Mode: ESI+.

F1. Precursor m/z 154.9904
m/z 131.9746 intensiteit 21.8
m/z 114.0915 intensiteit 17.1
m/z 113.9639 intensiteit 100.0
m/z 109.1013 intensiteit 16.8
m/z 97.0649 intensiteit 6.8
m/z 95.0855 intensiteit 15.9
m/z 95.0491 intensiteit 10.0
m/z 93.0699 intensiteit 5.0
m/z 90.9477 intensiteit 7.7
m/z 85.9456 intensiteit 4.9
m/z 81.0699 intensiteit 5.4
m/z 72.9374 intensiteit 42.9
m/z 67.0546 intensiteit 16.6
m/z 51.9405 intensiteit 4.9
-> Reads as iron adduct ion (FeC4H7N2O+). Retention time: 4.2 min.

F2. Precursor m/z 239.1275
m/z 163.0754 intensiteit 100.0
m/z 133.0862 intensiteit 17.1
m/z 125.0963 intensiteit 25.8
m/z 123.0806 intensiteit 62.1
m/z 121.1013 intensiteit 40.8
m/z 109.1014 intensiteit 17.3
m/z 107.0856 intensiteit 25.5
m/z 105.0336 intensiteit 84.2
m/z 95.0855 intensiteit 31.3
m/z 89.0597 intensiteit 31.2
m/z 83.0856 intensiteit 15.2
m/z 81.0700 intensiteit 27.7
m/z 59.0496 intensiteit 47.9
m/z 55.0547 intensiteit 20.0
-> Likely formula C13H18O4 ([M+H]+, ion C13H19O4+). Class: Benzene and substituted derivatives. Retention time: 4.3 min.
Peak assignments: 55.0547 C4H7+ (C9H12O4 lost) | 59.0496 C3H7O+ (C10H12O3 lost) | 81.0700 C6H9+ (C7H10O4 lost) | 83.0856 C6H11+ (C7H8O4 lost) | 89.0597 C4H9O2+ (C9H10O2 lost) | 95.0855 C7H11+ (C6H8O4 lost) | 105.0336 C7H5O+ (C6H14O3 lost) | 107.0856 C8H11+ (C5H8O4 lost) | 109.1014 C8H13+ (C5H6O4 lost) | 121.1013 C9H13+ (C4H6O4 lost) | 123.0806 C8H11O+ (C5H8O3 lost) | 125.0963 C8H13O+ (C5H6O3 lost) | 133.0862 C6H13O3+ (C7H6O lost) | 163.0754 C10H11O2+ (C3H8O2 lost)

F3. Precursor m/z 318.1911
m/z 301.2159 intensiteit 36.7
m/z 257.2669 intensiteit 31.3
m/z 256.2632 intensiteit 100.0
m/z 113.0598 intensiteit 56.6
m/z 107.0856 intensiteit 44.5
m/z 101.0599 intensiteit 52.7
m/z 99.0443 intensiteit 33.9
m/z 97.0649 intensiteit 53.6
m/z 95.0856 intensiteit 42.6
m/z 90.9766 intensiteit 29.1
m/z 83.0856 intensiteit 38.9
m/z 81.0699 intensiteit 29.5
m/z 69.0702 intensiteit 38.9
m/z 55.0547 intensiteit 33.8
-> Best ion formula, uncertain: C15H28NO6+. A better scan would help confirm this. Retention time: 4.3 min.
Peak assignments: 55.0547 C4H7+ | 69.0702 C5H9+ | 81.0699 C6H9+ | 83.0856 C6H11+ | 95.0856 C7H11+ | 97.0649 C6H9O+ | 99.0443 C5H7O2+ | 101.0599 C5H9O2+ | 107.0856 C8H11+ | 113.0598 C6H9O2+

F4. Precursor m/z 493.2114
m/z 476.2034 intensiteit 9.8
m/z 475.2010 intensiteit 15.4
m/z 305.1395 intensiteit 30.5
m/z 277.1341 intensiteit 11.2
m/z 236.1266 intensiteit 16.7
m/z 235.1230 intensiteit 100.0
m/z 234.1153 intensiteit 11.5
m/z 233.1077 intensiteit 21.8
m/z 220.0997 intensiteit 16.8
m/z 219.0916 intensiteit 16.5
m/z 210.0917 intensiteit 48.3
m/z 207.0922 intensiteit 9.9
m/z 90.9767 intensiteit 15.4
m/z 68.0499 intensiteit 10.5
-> Best ion formula, uncertain: C26H30ClN6O2+. Retention time: 4.2 min.
Peak assignments: 68.0499 C4H6N+ | 207.0922 C14H11N2+ | 210.0917 C14H12NO+ | 219.0916 C15H11N2+ | 220.0997 C15H12N2+• | 233.1077 C16H13N2+ | 234.1153 C16H14N2+• | 235.1230 C16H15N2+ | 277.1341 C18H17N2O+ | 305.1395 C18H17N4O+ (C8H13ClN2O lost) | 475.2010 C26H28ClN6O+ (H2O lost)

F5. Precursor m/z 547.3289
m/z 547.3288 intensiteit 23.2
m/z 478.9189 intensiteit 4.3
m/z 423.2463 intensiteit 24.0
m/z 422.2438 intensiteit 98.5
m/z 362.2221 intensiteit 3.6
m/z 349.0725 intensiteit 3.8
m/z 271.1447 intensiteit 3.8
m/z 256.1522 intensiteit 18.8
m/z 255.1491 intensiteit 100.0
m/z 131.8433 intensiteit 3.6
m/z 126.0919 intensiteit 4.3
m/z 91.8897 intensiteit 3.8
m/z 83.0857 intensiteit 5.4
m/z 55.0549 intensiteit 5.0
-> Likely formula C32H42N4O4 ([M+H]+, ion C32H43N4O4+). Class: Tetrapyrroles and derivatives. Retention time: 4.1 min.
Peak assignments: 55.0549 C4H7+ | 83.0857 C6H11+ | 126.0919 C7H12NO+ | 255.1491 C16H19N2O+ | 422.2438 C25H32N3O3+ (C7H11NO lost) | 547.3288 C32H43N4O4+ (precursor)

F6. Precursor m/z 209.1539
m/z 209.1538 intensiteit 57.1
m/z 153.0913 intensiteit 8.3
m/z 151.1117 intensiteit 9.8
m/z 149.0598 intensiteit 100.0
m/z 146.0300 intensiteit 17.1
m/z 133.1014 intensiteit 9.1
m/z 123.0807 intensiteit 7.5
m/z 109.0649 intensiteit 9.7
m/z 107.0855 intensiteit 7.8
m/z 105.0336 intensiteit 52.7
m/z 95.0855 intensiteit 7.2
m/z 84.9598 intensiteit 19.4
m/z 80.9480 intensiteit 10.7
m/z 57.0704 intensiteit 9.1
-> Best ion formula, uncertain: C13H21O2+. Much of the strong signal is not assigned to this ion. Retention time: 4.4 min.

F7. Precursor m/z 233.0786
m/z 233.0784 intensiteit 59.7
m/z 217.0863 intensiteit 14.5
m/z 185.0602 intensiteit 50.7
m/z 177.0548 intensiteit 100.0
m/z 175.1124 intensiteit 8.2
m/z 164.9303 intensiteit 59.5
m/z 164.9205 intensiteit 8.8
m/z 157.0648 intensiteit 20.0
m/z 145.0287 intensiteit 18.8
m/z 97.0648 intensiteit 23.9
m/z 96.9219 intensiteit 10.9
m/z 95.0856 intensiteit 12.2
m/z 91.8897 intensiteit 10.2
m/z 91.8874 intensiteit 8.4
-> Reads as inorganic or metal-containing ion. A better scan would help confirm this. Retention time: 4.1 min.

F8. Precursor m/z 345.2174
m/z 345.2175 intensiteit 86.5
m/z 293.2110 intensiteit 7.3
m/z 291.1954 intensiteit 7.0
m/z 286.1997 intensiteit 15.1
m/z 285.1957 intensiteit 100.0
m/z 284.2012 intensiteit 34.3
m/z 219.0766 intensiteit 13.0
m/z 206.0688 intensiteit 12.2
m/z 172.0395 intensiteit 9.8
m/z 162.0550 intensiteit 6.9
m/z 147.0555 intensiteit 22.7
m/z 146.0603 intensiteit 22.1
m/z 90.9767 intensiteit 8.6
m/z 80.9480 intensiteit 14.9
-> Likely formula C20H28N2O3 ([M+H]+, ion C20H29N2O3+). Retention time: 4.4 min.
Peak assignments: 146.0603 C9H8NO+ (C11H21NO2 lost) | 147.0555 C8H7N2O+ (C12H22O2 lost) | 162.0550 C9H8NO2+ (C11H21NO lost) | 172.0395 C10H6NO2+ (C10H23NO lost) | 206.0688 C10H10N2O3+• | 219.0766 C11H11N2O3+ (C9H18 lost) | 284.2012 C19H26NO+ (CH3NO2 lost) | 285.1957 C18H25N2O+ (C2H4O2 lost) | 291.1954 C18H27O3+ (C2H2N2 lost) | 345.2175 C20H29N2O3+ (precursor)

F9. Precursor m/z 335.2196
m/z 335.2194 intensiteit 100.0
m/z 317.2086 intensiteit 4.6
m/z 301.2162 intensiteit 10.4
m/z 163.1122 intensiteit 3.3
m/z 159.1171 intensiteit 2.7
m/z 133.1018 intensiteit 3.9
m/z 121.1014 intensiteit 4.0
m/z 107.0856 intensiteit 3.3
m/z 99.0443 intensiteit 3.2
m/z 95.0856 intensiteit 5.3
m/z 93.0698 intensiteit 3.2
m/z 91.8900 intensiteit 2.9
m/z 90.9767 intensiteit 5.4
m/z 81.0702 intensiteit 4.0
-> Best ion formula, uncertain: C18H32NaO4+. A better scan would help confirm this. Retention time: 4.3 min.
Peak assignments: 81.0702 C6H9+ | 93.0698 C7H9+ | 95.0856 C7H11+ | 99.0443 C5H7O2+ | 107.0856 C8H11+ | 121.1014 C9H13+ | 133.1018 C10H13+ | 159.1171 C12H15+ (C6H17NaO4 lost) | 163.1122 C11H15O+ (C7H17NaO3 lost) | 317.2086 C18H30NaO3+ (H2O lost) | 335.2194 C18H32NaO4+ (precursor)
Chance of each structure for C18H32O4 [M+Na]+: CCCCCC1OC1CC1OC1CCCCCCCC(=O)O, p=12% | none of these, p=88%

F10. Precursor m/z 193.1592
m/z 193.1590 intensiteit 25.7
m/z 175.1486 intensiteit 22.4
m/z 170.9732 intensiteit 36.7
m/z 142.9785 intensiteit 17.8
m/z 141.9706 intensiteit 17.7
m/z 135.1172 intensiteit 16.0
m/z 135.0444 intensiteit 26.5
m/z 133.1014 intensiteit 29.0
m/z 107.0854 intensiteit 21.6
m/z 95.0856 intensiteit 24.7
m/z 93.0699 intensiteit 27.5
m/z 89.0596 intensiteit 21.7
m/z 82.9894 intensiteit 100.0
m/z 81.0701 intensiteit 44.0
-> Best ion formula, uncertain: C13H21O+. A better scan would help confirm this. Much of the strong signal is not assigned to this ion. Retention time: 4.2 min.

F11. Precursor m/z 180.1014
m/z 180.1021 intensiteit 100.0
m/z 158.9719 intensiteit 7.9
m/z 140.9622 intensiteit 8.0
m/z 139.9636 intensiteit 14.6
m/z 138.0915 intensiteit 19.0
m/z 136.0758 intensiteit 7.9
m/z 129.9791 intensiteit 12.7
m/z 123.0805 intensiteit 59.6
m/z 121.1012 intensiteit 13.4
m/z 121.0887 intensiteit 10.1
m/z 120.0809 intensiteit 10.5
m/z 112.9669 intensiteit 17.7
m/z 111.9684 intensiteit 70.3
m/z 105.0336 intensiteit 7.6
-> Best ion formula, uncertain: C10H14NO2+. Retention time: 4.5 min.

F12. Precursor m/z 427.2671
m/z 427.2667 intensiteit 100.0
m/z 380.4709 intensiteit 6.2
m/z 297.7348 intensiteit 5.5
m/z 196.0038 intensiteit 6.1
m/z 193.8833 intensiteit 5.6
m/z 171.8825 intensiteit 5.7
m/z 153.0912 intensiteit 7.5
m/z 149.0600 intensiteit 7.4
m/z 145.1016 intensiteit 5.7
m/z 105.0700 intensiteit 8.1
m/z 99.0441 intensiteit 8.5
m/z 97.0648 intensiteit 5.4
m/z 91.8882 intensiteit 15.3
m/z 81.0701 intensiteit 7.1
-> Ion formula C21H40NaO7+; adduct and structure open. Another ion of the same compound would help confirm this. Retention time: 4.2 min.

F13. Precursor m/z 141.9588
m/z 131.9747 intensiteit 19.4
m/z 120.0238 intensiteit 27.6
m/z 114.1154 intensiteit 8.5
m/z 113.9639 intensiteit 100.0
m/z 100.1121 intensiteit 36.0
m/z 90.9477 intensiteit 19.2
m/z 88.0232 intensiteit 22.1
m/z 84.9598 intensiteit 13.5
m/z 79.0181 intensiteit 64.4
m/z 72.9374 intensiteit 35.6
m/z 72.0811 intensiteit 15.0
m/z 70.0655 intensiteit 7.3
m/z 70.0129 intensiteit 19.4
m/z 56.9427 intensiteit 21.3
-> Reads as iron adduct ion (FeC3H4NO2+). Retention time: 4.1 min.

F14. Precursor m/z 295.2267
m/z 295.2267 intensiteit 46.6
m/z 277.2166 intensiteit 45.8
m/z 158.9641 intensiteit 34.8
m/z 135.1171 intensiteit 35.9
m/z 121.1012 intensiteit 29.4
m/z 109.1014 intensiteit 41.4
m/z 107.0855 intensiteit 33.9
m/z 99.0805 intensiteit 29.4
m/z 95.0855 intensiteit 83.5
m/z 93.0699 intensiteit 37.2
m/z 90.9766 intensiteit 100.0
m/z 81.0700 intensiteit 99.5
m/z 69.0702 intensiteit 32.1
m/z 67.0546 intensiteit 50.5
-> Likely formula C18H30O3 ([M+H]+, ion C18H31O3+). Retention time: 4.4 min.
Peak assignments: 67.0546 C5H7+ | 69.0702 C5H9+ | 81.0700 C6H9+ | 93.0699 C7H9+ | 95.0855 C7H11+ | 99.0805 C6H11O+ (C12H20O2 lost) | 107.0855 C8H11+ (C10H20O3 lost) | 109.1014 C8H13+ (C10H18O3 lost) | 121.1012 C9H13+ (C9H18O3 lost) | 135.1171 C10H15+ (C8H16O3 lost) | 277.2166 C18H29O2+ (H2O lost) | 295.2267 C18H31O3+ (precursor)

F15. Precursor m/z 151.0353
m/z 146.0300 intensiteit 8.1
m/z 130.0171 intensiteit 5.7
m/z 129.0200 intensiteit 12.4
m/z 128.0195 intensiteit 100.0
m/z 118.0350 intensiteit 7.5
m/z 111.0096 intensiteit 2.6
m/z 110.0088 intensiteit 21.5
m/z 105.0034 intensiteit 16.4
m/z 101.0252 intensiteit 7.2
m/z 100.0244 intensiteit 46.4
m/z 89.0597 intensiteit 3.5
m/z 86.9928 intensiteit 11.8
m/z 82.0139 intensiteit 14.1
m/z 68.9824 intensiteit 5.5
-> Reads as magnesium adduct ion (MgC5H7N2O2+). Retention time: 4.3 min.

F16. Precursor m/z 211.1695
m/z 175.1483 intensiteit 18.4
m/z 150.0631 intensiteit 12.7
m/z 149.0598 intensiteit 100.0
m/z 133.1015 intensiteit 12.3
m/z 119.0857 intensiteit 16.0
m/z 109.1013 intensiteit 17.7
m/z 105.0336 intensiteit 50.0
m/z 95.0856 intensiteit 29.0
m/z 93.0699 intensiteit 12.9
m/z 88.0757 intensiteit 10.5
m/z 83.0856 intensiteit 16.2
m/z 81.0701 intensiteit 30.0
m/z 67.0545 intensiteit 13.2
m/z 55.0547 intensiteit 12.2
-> Likely formula C13H22O2 ([M+H]+, ion C13H23O2+). Retention time: 4.2 min.

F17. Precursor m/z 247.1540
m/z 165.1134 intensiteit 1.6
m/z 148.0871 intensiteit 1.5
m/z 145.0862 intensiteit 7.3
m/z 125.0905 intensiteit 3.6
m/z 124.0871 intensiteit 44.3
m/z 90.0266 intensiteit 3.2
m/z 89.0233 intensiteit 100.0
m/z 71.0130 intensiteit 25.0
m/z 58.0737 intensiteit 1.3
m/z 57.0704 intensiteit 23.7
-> Tentatively dibutyl (s)-malate, CCCCOC(=O)CC(O)C(=O)OCCCC (C12H22O5, [M+H]+). Class: Hydroxy acids and derivatives. Retention time: 4.5 min.
Peak assignments: 57.0704 C4H9+ (C8H14O5 lost) | 71.0130 C3H3O2+ (C9H20O3 lost) | 89.0233 C3H5O3+ (C9H18O2 lost) | 145.0862 C7H13O3+ (C5H10O2 lost)
Chance of each structure for C12H22O5 [M+H]+: dibutyl (s)-malate, CCCCOC(=O)CC(O)C(=O)OCCCC, p=67% | none of these, p=33%

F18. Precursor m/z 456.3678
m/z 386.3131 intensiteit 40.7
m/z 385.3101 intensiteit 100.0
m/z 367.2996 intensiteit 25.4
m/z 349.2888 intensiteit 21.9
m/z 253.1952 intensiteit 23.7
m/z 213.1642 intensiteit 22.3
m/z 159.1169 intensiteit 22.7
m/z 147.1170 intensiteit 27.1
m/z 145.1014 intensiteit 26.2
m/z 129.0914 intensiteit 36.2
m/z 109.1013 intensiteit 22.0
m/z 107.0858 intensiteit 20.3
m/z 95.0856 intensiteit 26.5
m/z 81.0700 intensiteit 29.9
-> Tentatively CC(O)C(O)CCC(C)C1CCC2C3C(O)CC4CC(O)CCC4(C)C3CC(O)C12C or a related isomer (C26H46O5, [M+NH4]+). Class: Steroids and steroid derivatives. Retention time: 4.2 min.
Peak assignments: 81.0700 C6H9+ | 95.0856 C7H11+ | 107.0858 C8H11+ | 109.1013 C8H13+ | 129.0914 C7H13O2+ | 145.1014 C11H13+ | 147.1170 C11H15+ | 159.1169 C12H15+ | 213.1642 C16H21+ | 367.2996 C26H39O+ (H11NO4 lost) | 385.3101 C26H41O2+ (H9NO3 lost)
Chance of each structure for C26H46O5 [M+NH4]+: CC(O)C(O)CCC(C)C1CCC2C3C(O)CC4CC(O)CCC4(C)C3CC(O)C12C, p=22% | CC(CCC(O)CCO)C1CCC2C3C(O)CC4CC(O)CCC4(C)C3CC(O)C12C, p=13% | none of these, p=65%

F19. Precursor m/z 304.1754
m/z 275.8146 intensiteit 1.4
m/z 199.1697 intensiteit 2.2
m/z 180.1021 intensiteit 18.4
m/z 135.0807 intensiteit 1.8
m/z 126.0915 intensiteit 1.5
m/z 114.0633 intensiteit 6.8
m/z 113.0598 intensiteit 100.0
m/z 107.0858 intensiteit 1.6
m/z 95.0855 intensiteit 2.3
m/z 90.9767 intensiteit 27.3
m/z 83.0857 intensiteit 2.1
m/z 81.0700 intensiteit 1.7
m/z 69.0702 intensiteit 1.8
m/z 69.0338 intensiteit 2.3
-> Tentatively C=C(C)C(=O)OCCOCCOCCOC(=O)C(=C)C (C14H22O6, [M+NH4]+). Class: Carboxylic acids and derivatives. Retention time: 4.3 min.
Peak assignments: 113.0598 C6H9O2+ (C8H17NO4 lost)
Chance of each structure for C14H22O6 [M+NH4]+: C=C(C)C(=O)OCCOCCOCCOC(=O)C(=C)C, p=50% | C=C(C)C(=O)OC(C)OC(C)OC(C)OC(=O)C(=C)C, p=3% | none of these, p=47%

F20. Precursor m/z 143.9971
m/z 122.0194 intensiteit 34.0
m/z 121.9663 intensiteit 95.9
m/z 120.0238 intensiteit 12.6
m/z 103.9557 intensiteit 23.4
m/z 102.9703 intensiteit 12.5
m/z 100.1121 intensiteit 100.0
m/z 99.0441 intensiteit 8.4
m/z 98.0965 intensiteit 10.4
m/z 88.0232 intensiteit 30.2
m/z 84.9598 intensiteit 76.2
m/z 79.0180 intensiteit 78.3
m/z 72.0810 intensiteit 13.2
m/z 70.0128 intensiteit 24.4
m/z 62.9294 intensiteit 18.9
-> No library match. No formula scored well. Low-mass fragments fit 79.0180 C5H3O+. Retention time: 4.4 min.

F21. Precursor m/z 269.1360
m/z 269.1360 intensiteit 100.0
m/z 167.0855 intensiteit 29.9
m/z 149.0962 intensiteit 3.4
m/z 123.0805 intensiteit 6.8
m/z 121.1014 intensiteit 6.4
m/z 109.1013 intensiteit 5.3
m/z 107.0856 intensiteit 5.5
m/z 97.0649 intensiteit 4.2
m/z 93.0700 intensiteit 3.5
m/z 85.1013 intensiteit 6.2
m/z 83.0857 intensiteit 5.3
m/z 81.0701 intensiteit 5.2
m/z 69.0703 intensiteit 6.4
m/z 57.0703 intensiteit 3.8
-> Ion formula C12H22NaO5+; adduct and structure open. Another ion of the same compound would help confirm this. Retention time: 4.5 min.
Peak assignments: 57.0703 C4H9+ | 69.0703 C5H9+ | 81.0701 C6H9+ (C6H13NaO5 lost) | 83.0857 C6H11+ (C6H11NaO5 lost) | 85.1013 C6H13+ (C6H9NaO5 lost) | 93.0700 C7H9+ (C5H13NaO5 lost) | 97.0649 C6H9O+ (C6H13NaO4 lost) | 107.0856 C8H11+ (C4H11NaO5 lost) | 109.1013 C8H13+ (C4H9NaO5 lost) | 121.1014 C9H13+ (C3H9NaO5 lost) | 123.0805 C8H11O+ (C4H11NaO4 lost) | 149.0962 C10H13O+ (C2H9NaO4 lost) | 269.1360 C12H22NaO5+ (precursor)

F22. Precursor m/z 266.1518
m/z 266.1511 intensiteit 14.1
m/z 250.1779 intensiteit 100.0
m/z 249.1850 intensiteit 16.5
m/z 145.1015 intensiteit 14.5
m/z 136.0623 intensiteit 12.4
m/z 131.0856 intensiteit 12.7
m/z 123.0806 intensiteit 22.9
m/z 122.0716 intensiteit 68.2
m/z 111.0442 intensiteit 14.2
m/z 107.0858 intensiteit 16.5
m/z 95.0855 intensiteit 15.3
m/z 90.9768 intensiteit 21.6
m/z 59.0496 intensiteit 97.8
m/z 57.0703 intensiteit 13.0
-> Ion formula C13H25KNO2+; adduct and structure open. Another ion of the same compound would help confirm this. Retention time: 4.1 min.

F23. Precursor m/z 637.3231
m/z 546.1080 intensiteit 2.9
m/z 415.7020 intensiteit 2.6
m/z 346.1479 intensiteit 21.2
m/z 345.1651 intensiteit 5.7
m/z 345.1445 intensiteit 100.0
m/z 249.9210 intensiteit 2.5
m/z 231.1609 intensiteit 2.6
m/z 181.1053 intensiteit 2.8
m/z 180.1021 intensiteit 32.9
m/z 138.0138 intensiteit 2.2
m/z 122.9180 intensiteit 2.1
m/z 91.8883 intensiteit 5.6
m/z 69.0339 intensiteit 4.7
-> Best ion formula, uncertain: C34H45N4O8+. Retention time: 4.4 min.
Peak assignments: 69.0339 C4H5O+ | 180.1021 C10H14NO2+ | 345.1445 C18H21N2O5+

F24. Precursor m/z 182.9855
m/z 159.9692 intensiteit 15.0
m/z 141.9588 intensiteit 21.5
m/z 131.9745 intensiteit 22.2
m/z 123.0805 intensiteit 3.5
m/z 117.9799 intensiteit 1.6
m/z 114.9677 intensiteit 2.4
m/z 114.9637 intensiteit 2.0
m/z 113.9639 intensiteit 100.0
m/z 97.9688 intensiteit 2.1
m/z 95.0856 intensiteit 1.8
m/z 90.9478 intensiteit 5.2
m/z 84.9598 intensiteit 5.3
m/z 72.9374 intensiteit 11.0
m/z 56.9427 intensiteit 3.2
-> Reads as inorganic or metal-containing ion. Retention time: 4.4 min.

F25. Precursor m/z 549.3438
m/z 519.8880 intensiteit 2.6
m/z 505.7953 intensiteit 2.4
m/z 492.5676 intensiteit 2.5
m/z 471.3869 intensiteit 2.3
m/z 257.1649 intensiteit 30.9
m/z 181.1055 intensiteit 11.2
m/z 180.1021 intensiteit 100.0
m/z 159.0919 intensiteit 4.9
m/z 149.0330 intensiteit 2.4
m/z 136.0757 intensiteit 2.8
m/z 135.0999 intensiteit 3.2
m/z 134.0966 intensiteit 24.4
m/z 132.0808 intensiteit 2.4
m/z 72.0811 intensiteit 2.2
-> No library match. Ranked ion formulas (unconfirmed): C32H45N4O4+ 0.18. Low-mass fragments fit 134.0966 C9H12N+. Retention time: 4.4 min.

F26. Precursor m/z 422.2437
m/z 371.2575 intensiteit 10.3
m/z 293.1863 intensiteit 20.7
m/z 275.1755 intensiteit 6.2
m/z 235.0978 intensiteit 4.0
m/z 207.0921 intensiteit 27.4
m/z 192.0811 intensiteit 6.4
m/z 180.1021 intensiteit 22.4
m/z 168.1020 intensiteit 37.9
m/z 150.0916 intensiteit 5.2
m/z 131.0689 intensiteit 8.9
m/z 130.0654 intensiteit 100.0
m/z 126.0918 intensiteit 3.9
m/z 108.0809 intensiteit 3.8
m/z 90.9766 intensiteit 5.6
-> Likely formula C25H31N3O3 ([M+H]+, ion C25H32N3O3+). Retention time: 4.3 min.
Peak assignments: 130.0654 C9H8N+ | 150.0916 C9H12NO+ | 168.1020 C9H14NO2+ | 180.1021 C10H14NO2+ | 192.0811 C14H10N+ | 207.0921 C14H11N2+ | 275.1755 C16H23N2O2+ (C9H9NO lost) | 293.1863 C16H25N2O3+ (C9H7N lost)

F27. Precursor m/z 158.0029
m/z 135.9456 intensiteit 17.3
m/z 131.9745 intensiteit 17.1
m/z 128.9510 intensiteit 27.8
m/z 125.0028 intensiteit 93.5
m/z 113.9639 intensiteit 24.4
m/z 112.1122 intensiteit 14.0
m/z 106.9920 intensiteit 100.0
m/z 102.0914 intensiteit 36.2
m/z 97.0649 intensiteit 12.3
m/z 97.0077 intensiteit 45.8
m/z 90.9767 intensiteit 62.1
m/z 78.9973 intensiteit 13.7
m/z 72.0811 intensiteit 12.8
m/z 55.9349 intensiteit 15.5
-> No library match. No formula scored well. Retention time: 4.3 min.

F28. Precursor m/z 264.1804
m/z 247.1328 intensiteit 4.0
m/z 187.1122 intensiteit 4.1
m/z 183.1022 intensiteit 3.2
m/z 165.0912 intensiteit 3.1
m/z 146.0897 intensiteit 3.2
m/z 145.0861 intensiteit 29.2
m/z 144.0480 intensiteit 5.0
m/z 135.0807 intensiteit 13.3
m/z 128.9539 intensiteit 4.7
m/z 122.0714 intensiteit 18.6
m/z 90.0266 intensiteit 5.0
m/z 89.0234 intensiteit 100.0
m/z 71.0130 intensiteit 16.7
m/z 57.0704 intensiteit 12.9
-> Likely dibutyl (s)-malate, CCCCOC(=O)CC(O)C(=O)OCCCC (C12H22O5, [M+NH4]+). Retention time: 4.5 min.
Peak assignments: 57.0704 C4H9+ (piece *CCCC) | 71.0130 C3H3O2+ (C9H23NO3 lost) | 89.0234 C3H5O3+ (C9H21NO2 lost) | 135.0807 C9H11O+ (C3H15NO4 lost) | 145.0861 C7H13O3+ (C5H13NO2 lost)
Chance of each structure for C12H22O5 [M+NH4]+: dibutyl (s)-malate, CCCCOC(=O)CC(O)C(=O)OCCCC, p=70% | none of these, p=30%

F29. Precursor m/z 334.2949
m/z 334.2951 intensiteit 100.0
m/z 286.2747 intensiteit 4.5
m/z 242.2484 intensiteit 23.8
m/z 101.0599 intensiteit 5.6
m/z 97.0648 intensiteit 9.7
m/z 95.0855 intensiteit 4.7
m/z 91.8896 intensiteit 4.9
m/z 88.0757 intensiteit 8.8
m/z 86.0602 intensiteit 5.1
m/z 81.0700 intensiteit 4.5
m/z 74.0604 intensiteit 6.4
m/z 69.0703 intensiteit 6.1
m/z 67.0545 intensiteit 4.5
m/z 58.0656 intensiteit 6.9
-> Ion formula C18H40NO4+; adduct and structure open. A better scan would help confirm this. Retention time: 4.3 min.
Peak assignments: 58.0656 C3H8N+ | 67.0545 C5H7+ | 69.0703 C5H9+ | 74.0604 C3H8NO+ | 81.0700 C6H9+ | 86.0602 C4H8NO+ | 88.0757 C4H10NO+ | 95.0855 C7H11+ | 97.0648 C6H9O+ | 101.0599 C5H9O2+ | 242.2484 C15H32NO+ (C3H8O3 lost) | 286.2747 C17H36NO2+ (CH4O2 lost) | 334.2951 C18H40NO4+ (precursor)
Chance of each structure for C18H40NO4 [M]+: CCCCCCCCCCCC[N+](CO)(CCO)CC(O)CO (in silico), p=7% | CCCCCCCCCCCC[N+](CCO)(CCO)CC(O)O (in silico), p=5% | none of these, p=88%
